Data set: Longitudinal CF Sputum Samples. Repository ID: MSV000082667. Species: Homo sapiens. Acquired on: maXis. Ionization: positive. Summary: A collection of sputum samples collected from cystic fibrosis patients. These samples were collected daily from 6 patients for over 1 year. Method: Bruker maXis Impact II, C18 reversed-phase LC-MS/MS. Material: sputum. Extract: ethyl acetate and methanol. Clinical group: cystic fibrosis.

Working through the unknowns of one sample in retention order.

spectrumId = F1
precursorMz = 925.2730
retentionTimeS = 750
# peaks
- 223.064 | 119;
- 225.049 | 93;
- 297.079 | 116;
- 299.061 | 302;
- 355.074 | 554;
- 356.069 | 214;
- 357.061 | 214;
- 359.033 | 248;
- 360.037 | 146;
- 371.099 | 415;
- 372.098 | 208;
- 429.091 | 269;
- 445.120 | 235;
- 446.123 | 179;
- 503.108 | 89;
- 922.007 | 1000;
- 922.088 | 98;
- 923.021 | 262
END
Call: Likely siloxane background ion. (p = 0.95)

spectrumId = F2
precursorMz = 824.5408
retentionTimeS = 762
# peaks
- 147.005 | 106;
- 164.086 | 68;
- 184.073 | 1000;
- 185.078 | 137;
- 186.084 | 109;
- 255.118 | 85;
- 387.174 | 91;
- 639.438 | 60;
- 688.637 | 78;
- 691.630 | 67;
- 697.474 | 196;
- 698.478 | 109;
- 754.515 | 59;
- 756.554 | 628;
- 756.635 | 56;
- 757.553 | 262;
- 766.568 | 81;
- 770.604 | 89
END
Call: Tentative composition C45H79NO10P+.
Peak formulas, by exact mass: 147.005: CH8O6P+; 387.174: C29H23O+; 639.438: C36H64O7P+

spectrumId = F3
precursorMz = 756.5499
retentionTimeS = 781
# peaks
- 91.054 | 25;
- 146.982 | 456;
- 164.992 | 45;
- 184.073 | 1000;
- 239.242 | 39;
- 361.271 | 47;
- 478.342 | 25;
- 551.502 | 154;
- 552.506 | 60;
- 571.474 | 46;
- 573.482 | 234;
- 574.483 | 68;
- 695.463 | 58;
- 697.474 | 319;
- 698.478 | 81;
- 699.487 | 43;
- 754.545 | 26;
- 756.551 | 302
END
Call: C42H79NO8P+; most likely C42H78NO8P as [M+H]+. No structure assigned. Class: Glycerophospholipids. (p = 0.84).
Peak formulas, by exact mass: 551.502: C35H67O4+

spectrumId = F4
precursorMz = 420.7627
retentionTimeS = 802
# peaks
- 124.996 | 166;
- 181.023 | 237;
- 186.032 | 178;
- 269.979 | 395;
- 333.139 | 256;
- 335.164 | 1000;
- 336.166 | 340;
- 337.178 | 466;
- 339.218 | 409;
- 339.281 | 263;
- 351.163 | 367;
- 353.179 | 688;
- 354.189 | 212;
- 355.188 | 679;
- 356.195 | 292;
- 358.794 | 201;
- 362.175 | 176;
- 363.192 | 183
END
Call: Unassigned.
